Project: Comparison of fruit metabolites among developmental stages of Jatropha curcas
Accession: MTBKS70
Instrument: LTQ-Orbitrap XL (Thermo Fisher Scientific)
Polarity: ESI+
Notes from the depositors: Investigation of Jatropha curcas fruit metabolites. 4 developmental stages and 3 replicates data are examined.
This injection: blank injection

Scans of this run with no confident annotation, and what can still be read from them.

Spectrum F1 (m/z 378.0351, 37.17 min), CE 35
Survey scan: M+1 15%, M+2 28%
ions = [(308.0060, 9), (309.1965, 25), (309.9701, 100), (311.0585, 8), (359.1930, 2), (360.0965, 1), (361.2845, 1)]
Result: Likely inorganic or metal-containing ion. This scan alone may not settle the call.

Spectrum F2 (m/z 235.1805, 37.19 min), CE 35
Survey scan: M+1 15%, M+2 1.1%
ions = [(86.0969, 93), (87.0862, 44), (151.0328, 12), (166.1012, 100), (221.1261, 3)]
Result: Best ion formula, uncertain: C14H23N2O+. Much of the strong signal is not assigned to this ion.

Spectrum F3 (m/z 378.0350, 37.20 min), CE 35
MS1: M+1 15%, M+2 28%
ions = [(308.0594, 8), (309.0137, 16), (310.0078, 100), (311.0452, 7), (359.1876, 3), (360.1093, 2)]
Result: Likely inorganic or metal-containing ion. This scan alone may not settle the call.

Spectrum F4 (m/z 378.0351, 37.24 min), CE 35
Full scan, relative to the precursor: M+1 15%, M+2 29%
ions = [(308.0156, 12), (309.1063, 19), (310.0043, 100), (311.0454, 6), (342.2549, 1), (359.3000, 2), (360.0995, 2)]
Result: Likely inorganic or metal-containing ion. This scan alone may not settle the call.

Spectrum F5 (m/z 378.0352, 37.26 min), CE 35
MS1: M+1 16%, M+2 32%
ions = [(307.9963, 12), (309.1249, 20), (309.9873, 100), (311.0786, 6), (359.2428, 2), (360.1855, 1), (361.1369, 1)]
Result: Likely inorganic or metal-containing ion. This scan alone may not settle the call.

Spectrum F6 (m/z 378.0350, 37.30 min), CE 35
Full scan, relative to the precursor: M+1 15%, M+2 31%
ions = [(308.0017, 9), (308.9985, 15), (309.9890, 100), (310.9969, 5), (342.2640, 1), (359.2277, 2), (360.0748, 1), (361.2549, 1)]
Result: Likely inorganic or metal-containing ion.

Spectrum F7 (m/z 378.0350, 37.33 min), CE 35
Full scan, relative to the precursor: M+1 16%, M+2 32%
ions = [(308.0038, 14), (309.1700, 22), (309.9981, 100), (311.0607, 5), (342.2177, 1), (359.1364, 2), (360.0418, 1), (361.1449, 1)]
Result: Likely inorganic or metal-containing ion. This scan alone may not settle the call.

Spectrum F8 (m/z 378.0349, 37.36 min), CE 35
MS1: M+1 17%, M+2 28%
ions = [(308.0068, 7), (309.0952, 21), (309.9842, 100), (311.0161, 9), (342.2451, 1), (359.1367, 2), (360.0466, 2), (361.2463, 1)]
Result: Likely inorganic or metal-containing ion.

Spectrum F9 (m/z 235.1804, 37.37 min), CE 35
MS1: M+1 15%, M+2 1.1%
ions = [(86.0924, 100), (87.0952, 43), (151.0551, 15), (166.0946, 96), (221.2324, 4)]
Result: Best ion formula, uncertain: C14H23N2O+. Much of the strong signal is not assigned to this ion.

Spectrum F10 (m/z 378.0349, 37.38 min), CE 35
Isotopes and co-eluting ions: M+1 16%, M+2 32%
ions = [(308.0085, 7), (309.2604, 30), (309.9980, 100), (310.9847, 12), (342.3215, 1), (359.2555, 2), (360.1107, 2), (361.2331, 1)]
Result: Likely inorganic or metal-containing ion. This scan alone may not settle the call.

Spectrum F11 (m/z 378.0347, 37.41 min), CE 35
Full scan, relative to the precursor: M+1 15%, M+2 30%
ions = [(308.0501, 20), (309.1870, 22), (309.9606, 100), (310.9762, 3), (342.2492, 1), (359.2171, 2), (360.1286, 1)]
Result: Likely inorganic or metal-containing ion. This scan alone may not settle the call.

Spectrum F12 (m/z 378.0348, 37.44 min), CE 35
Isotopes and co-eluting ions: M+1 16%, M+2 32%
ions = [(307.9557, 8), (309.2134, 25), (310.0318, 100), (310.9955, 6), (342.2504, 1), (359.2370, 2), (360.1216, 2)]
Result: Likely inorganic or metal-containing ion. This scan alone may not settle the call.

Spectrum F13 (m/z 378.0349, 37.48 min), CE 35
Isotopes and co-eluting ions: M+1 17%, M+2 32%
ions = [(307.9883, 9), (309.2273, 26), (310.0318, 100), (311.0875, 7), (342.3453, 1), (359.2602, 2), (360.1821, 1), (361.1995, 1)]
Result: Likely inorganic or metal-containing ion. This scan alone may not settle the call.

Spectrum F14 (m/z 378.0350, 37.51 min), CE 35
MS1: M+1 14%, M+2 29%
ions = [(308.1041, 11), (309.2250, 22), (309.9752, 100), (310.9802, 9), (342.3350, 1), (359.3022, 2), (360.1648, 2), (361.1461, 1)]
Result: Likely inorganic or metal-containing ion. This scan alone may not settle the call.

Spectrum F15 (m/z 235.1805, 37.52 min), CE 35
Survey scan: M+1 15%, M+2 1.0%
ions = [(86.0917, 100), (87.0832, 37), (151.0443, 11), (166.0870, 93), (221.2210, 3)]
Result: Best ion formula, uncertain: C14H23N2O+. Much of the strong signal is not assigned to this ion.

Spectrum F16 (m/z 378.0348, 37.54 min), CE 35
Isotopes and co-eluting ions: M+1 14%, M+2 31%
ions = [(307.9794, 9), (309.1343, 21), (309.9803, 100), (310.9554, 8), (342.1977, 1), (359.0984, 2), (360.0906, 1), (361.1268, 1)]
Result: Likely inorganic or metal-containing ion.

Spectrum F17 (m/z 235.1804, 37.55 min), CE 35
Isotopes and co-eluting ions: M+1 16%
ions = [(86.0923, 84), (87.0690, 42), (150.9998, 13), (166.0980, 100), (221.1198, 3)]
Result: Best ion formula, uncertain: C14H23N2O+. Much of the strong signal is not assigned to this ion.

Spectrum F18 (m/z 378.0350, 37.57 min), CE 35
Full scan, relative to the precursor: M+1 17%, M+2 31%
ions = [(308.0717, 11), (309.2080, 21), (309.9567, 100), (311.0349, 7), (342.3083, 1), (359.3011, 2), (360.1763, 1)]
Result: Likely inorganic or metal-containing ion. This scan alone may not settle the call.

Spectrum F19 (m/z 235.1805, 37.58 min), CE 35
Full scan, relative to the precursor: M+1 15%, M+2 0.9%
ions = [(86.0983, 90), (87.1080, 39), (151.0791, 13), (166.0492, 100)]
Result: Best ion formula, uncertain: C14H23N2O+. Much of the strong signal is not assigned to this ion.
